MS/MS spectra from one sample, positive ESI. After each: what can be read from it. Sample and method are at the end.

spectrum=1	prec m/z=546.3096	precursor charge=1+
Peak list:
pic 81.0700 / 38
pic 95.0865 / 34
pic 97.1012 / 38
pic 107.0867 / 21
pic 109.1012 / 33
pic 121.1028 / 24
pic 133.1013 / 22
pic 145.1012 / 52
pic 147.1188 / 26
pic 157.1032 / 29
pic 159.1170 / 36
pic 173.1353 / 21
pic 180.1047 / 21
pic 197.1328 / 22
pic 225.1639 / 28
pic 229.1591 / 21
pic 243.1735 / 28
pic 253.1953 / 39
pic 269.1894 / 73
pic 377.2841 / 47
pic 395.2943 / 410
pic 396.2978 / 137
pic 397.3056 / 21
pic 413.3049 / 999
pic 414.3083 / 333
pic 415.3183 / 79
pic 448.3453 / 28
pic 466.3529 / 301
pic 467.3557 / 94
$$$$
Ion formula probably C27H48NO8S+. A better scan would help confirm this. RT = 4.4 min

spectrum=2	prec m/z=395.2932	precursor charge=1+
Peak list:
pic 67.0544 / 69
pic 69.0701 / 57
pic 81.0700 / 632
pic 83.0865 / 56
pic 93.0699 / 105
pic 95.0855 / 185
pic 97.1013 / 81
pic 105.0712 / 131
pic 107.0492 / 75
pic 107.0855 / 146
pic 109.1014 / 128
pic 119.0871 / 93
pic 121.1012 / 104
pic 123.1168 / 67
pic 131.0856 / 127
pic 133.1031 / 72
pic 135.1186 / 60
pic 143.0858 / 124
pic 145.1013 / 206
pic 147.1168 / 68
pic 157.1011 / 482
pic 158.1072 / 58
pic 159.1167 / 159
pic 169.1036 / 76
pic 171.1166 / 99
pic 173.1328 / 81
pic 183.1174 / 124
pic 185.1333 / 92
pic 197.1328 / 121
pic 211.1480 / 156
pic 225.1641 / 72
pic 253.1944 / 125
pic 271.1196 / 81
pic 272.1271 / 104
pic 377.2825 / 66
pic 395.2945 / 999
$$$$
Composition C27H39O2+; not identified further. A better scan would help confirm this. (p = 0.95). RT = 4.4 min.
Peak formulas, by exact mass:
  67.0544 C5H7+
  69.0701 C5H9+
  81.0700 C6H9+
  83.0865 C6H11+
  93.0699 C7H9+
  95.0855 C7H11+
  97.1013 C7H13+
  107.0492 C7H7O+
  107.0855 C8H11+
  109.1014 C8H13+
  121.1012 C9H13+
  123.1168 C9H15+
  131.0856 C10H11+
  143.0858 C11H11+
  145.1013 C11H13+
  147.1168 C11H15+
  157.1011 C12H13+
  159.1167 C12H15+
  171.1166 C13H15+
  173.1328 C13H17+
  183.1174 C14H15+
  185.1333 C14H17+
  197.1328 C15H17+
  211.1480 C16H19+
  225.1641 C17H21+
  253.1944 C19H25+
  377.2825 C27H37O+ (H2O lost)
  395.2945 C27H39O2+ (precursor)

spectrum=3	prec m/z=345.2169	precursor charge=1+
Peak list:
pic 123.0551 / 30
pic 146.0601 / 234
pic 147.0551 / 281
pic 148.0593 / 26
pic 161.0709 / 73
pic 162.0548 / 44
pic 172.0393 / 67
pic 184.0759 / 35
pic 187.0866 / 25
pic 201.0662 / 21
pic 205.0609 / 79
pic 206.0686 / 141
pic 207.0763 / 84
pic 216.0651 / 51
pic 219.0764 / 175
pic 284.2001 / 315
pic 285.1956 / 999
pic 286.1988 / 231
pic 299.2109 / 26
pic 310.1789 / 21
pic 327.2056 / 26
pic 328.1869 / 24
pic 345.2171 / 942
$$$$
C20H29N2O3+; most likely C20H28N2O3 as [M+H]+. No structure assigned. (p = 0.86). RT = 4.5 min.
Peak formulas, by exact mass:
  146.0601 C9H8NO+
  147.0551 C8H7N2O+
  161.0709 C9H9N2O+
  162.0548 C9H8NO2+
  172.0393 C10H6NO2+
  205.0609 C10H9N2O3+
  206.0686 C10H10N2O3+•
  207.0763 C10H11N2O3+
  216.0651 C12H10NO3+
  219.0764 C11H11N2O3+
  284.2001 C19H26NO+ (CH3NO2 lost)
  285.1956 C18H25N2O+ (C2H4O2 lost)
  345.2171 C20H29N2O3+ (precursor)

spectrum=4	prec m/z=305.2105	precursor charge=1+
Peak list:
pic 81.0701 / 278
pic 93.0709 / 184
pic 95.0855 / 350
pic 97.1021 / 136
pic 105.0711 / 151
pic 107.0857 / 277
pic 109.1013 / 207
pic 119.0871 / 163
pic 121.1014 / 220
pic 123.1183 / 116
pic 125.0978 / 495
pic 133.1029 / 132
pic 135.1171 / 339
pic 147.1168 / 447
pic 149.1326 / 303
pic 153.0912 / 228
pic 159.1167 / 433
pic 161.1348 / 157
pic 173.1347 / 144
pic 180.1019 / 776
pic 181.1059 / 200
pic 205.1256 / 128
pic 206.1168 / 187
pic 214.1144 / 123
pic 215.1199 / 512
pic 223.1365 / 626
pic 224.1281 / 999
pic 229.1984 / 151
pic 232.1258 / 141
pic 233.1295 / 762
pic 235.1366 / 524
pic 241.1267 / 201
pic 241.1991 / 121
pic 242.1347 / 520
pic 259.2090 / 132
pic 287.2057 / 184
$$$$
Composition C19H29O3+; not identified further. A better scan would help confirm this. Much of the strong signal is not assigned to this ion. RT = 4.5 min

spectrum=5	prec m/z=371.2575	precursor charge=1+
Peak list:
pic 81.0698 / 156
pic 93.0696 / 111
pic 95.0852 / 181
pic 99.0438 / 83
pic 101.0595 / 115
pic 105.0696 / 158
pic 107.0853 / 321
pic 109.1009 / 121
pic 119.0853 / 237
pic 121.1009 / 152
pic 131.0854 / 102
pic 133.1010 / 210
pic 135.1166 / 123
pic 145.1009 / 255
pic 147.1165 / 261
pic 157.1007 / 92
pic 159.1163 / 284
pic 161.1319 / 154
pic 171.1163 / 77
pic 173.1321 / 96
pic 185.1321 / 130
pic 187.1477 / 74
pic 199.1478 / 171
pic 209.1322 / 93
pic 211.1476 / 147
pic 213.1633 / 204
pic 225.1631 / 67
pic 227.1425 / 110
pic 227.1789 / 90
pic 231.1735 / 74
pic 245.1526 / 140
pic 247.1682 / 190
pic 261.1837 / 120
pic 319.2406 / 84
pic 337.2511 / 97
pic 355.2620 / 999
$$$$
Composition C24H35O3+; not identified further. (p = 1.00). RT = 4.4 min.
Peak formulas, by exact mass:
  81.0698 C6H9+
  93.0696 C7H9+
  95.0852 C7H11+
  99.0438 C5H7O2+
  101.0595 C5H9O2+
  105.0696 C8H9+
  107.0853 C8H11+
  109.1009 C8H13+
  119.0853 C9H11+
  121.1009 C9H13+
  131.0854 C10H11+
  133.1010 C10H13+
  135.1166 C10H15+
  145.1009 C11H13+
  147.1165 C11H15+
  157.1007 C12H13+
  159.1163 C12H15+
  161.1319 C12H17+
  171.1163 C13H15+
  173.1321 C13H17+
  185.1321 C14H17+
  187.1477 C14H19+
  199.1478 C15H19+
  209.1322 C16H17+
  211.1476 C16H19+
  213.1633 C16H21+
  225.1631 C17H21+
  227.1425 C16H19O+
  227.1789 C17H23+
  231.1735 C16H23O+
  245.1526 C16H21O2+
  247.1682 C16H23O2+
  261.1837 C17H25O2+

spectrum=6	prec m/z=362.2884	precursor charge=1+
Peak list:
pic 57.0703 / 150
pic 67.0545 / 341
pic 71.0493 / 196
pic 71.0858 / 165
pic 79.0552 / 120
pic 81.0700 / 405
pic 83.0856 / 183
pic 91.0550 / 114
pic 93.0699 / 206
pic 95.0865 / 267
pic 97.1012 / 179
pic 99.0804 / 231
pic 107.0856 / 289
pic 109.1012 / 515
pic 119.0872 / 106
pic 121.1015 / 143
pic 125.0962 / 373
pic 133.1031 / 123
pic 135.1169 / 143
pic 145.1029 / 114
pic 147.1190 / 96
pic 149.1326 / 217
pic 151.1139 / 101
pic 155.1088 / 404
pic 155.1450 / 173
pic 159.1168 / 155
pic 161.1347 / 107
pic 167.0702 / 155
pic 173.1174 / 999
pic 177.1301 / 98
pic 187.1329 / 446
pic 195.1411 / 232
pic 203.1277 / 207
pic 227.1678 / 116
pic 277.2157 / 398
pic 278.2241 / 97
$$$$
Probably FA 19:1;O3, C19H36O5, as [M+NH4]+. (p = 0.79). RT = 4.5 min.
Peak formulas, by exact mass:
  57.0703 C4H9+
  67.0545 C5H7+
  71.0493 C4H7O+
  71.0858 C5H11+
  79.0552 C6H7+
  81.0700 C6H9+
  83.0856 C6H11+
  91.0550 C7H7+
  93.0699 C7H9+
  95.0865 C7H11+
  97.1012 C7H13+
  99.0804 C6H11O+
  107.0856 C8H11+
  109.1012 C8H13+
  121.1015 C9H13+
  125.0962 C8H13O+
  135.1169 C10H15+
  149.1326 C11H17+
  159.1168 C12H15+
  167.0702 C9H11O3+
  173.1174 C9H17O3+
  187.1329 C10H19O3+
  203.1277 C10H19O4+
  277.2157 C18H29O2+ (CH11NO3 lost)

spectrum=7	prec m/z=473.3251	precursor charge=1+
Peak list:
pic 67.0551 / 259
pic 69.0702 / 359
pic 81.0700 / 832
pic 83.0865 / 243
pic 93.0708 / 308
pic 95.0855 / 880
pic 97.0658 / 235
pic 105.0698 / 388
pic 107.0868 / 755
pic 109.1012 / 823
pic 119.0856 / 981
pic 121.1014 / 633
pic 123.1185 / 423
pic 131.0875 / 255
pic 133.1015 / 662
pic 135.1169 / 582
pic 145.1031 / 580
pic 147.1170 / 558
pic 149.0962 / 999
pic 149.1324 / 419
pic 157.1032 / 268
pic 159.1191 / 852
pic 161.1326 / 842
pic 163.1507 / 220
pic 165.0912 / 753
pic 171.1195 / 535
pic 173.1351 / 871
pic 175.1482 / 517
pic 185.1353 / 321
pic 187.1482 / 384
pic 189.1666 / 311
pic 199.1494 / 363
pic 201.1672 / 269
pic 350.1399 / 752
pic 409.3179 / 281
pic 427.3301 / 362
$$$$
C29H45O5+; most likely C29H44O5 as [M+H]+. No structure assigned. (p = 0.84). RT = 4.5 min.
Peak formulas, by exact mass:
  67.0551 C5H7+
  69.0702 C5H9+
  81.0700 C6H9+
  83.0865 C6H11+
  93.0708 C7H9+
  95.0855 C7H11+
  97.0658 C6H9O+
  105.0698 C8H9+
  109.1012 C8H13+
  119.0856 C9H11+
  121.1014 C9H13+
  133.1015 C10H13+
  135.1169 C10H15+
  147.1170 C11H15+
  149.0962 C10H13O+
  149.1324 C11H17+
  161.1326 C12H17+
  165.0912 C10H13O2+
  175.1482 C13H19+
  187.1482 C14H19+
  199.1494 C15H19+

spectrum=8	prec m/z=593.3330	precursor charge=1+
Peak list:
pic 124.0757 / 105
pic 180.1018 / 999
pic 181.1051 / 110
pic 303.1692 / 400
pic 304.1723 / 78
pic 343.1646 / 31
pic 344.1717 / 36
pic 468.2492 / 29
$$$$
[M+H]+ of C33H44N4O6; best candidate, uncertain: Urobilinogen, CCC1=C(C)C(Cc2[nH]c(Cc3[nH]c(CC4NC(=O)C(C)=C4CC)c(C)c3CCC(=O)O)c(CCC(=O)O)c2C)NC1=O. (p = 0.65). RT = 4.5 min.
Peak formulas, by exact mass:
  124.0757 C7H10NO+
  180.1018 C10H14NO2+
  303.1692 C17H23N2O3+
Ranked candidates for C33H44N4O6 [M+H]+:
  Urobilinogen, CCC1=C(C)C(Cc2[nH]c(Cc3[nH]c(CC4NC(=O)C(C)=C4CC)c(C)c3CCC(=O)O)c(CCC(=O)O)c2C)NC1=O (0.65)
  CCC1=C(C)C(Cc2[nH]c(Cc3[nH]c(CC4NC(=O)C(CC)=C4C)c(C)c3CCC(=O)O)c(CCC(=O)O)c2C)NC1=O (0.06)
  not listed (0.29)

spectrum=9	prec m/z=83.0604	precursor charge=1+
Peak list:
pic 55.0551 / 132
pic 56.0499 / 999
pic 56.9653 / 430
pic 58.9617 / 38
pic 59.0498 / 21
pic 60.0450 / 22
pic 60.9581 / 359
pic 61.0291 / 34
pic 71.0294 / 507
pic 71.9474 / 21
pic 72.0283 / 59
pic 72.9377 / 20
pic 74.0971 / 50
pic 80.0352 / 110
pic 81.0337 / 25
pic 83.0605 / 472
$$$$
Composition C4H7N2+; not identified further. A better scan would help confirm this. RT = 4.3 min

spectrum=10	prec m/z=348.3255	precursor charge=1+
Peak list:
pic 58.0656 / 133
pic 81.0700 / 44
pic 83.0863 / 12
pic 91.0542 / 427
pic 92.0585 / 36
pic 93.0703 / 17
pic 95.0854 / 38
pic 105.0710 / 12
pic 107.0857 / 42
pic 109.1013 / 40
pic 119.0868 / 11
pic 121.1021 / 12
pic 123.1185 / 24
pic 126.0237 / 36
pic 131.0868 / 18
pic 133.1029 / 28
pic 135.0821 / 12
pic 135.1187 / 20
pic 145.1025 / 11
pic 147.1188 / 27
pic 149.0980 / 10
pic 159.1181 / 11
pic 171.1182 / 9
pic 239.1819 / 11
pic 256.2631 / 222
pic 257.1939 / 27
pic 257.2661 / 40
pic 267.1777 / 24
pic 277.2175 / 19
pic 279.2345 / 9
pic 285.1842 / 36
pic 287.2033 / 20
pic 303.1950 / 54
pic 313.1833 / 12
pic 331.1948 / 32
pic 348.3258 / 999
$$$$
C23H42NO+; most likely C23H42NO as [M]+. No structure assigned. (p = 0.88). RT = 4.5 min.
Peak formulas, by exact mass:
  58.0656 C3H8N+
  81.0700 C6H9+
  91.0542 C7H7+
  93.0703 C7H9+
  95.0854 C7H11+
  107.0857 C8H11+
  109.1013 C8H13+
  256.2631 C16H34NO+ (C7H8 lost)
  348.3258 C23H42NO+ (precursor)
Ranked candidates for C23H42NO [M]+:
  C[N+](C)(CCCCCCCCCCCCCCO)Cc1ccccc1 (in silico) (0.17)
  not listed (0.83)

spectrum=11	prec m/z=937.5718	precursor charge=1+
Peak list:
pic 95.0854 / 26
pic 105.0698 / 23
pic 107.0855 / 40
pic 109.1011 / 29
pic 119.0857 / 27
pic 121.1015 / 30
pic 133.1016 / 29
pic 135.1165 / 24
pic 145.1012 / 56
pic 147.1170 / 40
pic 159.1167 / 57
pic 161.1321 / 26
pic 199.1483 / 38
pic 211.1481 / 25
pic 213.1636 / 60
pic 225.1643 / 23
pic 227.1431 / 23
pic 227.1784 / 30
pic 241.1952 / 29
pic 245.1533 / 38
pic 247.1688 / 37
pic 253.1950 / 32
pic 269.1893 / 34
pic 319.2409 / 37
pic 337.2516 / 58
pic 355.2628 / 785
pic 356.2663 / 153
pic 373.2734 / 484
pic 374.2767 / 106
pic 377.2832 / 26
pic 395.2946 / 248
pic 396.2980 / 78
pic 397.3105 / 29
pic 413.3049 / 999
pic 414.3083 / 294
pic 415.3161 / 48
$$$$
By mass alone: 159.1167 C12H15+, 145.1012 C11H13+. RT = 4.5 min

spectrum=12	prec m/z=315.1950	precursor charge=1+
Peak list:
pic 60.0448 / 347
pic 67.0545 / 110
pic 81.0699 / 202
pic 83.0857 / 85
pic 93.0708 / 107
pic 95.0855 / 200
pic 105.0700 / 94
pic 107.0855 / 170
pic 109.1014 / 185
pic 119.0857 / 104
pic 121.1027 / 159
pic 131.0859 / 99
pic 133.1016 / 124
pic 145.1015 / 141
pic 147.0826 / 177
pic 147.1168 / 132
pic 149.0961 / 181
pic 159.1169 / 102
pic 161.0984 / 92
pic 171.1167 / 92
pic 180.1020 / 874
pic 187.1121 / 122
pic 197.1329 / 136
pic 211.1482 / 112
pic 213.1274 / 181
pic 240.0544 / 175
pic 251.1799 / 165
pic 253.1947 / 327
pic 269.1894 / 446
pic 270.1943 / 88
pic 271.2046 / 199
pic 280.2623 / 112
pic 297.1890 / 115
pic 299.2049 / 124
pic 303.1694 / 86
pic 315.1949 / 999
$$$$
Composition C20H27O3+; not identified further. (p = 0.99). RT = 4.5 min.
Peak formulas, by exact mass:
  67.0545 C5H7+
  81.0699 C6H9+
  83.0857 C6H11+
  93.0708 C7H9+
  95.0855 C7H11+
  105.0700 C8H9+
  107.0855 C8H11+
  109.1014 C8H13+
  119.0857 C9H11+
  131.0859 C10H11+
  133.1016 C10H13+
  145.1015 C11H13+
  147.1168 C11H15+
  149.0961 C10H13O+
  159.1169 C12H15+
  171.1167 C13H15+
  187.1121 C13H15O+
  197.1329 C15H17+
  211.1482 C16H19+
  213.1274 C15H17O+
  251.1799 C19H23+ (CH2O2 + H2O lost)
  253.1947 C19H25+ (CH2O3 lost)
  269.1894 C19H25O+ (CH2O2 lost)
  271.2046 C19H27O+ (CO2 lost)
  315.1949 C20H27O3+ (precursor)

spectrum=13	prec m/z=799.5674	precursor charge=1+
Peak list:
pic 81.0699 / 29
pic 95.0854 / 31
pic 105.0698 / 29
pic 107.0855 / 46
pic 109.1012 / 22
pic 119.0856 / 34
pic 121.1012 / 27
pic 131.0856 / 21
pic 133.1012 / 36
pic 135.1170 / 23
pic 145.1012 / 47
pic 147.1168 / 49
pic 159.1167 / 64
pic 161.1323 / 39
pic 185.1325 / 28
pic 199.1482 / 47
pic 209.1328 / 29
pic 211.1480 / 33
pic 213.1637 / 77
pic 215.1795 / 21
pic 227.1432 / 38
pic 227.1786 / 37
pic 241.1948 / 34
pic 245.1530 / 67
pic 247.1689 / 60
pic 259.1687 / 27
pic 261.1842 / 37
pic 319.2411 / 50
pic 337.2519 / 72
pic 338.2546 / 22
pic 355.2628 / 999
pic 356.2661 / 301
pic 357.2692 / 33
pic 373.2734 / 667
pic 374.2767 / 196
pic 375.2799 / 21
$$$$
Ion formula probably C48H79O9+. This ion alone may not settle the call. (p = 0.50). RT = 4.4 min.
Peak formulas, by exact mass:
  107.0855 C8H11+
  145.1012 C11H13+
  147.1168 C11H15+
  159.1167 C12H15+
  199.1482 C15H19+
  213.1637 C16H21+
  245.1530 C16H21O2+
  247.1689 C16H23O2+
  319.2411 C24H31+
  337.2519 C24H33O+
  355.2628 C24H35O2+
  373.2734 C24H37O3+

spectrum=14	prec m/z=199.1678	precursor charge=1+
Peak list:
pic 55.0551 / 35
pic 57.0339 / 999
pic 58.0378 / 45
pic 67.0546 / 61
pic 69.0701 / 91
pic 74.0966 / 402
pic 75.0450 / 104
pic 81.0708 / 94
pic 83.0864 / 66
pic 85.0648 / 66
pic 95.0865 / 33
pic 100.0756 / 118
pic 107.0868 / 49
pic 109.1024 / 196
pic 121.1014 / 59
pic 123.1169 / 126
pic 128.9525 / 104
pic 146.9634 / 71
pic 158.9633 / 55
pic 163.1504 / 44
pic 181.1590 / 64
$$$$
C12H23O2+; most likely C12H22O2 as [M+H]+. No structure assigned. (p = 0.80). RT = 4.5 min.
Peak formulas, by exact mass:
  57.0339 C3H5O+
  67.0546 C5H7+
  69.0701 C5H9+
  75.0450 C3H7O2+
  81.0708 C6H9+
  83.0864 C6H11+
  85.0648 C5H9O+
  107.0868 C8H11+ (C4H12O2 lost)
  109.1024 C8H13+ (C4H10O2 lost)
  121.1014 C9H13+ (C3H10O2 lost)
  123.1169 C9H15+ (C3H8O2 lost)
  181.1590 C12H21O+ (H2O lost)

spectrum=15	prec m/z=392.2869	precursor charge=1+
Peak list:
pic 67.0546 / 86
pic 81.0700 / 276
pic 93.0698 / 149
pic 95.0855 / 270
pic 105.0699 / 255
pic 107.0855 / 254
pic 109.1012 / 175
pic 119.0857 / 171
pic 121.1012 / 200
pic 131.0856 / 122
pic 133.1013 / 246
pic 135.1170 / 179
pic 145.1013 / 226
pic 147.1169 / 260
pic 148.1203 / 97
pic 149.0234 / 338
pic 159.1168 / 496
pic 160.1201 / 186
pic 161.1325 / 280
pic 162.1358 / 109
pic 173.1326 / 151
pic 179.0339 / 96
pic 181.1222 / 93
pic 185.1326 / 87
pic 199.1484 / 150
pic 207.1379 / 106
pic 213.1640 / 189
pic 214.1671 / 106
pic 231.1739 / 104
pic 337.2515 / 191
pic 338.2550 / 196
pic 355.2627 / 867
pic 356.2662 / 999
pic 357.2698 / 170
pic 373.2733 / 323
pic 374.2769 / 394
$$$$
C24H39O4+; most likely C24H38O4 as [M+H]+. No structure assigned. The selected precursor is its M+1 isotope peak. (p = 0.76). RT = 4.3 min

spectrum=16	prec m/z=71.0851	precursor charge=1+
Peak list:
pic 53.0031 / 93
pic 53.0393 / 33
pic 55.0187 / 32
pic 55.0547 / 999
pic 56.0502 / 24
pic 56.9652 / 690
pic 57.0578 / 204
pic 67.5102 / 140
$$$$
Composition C5H11+; not identified further. A better scan would help confirm this. RT = 4.5 min

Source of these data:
Sample origin: Mus musculus
MS platform: Q-Exactive
Preparation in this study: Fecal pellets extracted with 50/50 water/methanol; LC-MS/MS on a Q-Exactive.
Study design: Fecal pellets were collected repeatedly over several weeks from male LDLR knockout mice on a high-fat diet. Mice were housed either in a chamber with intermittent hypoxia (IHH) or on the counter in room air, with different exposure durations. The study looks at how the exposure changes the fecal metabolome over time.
Sample metadata: cage: 6; treatment: intermittent hypoxia (IHH); medium: high-fat diet; extract: 50/50 water/methanol; dose: 6 weeks; setting: In chamber; genotype: LDLR knockout; latitude and longitude as deposited: 32.84 N, 117.26 W; material: feces; time: collection 4
Data set: Mouse Fecal Metabolites
Keywords: Mouse, Fecal, Feces
Repository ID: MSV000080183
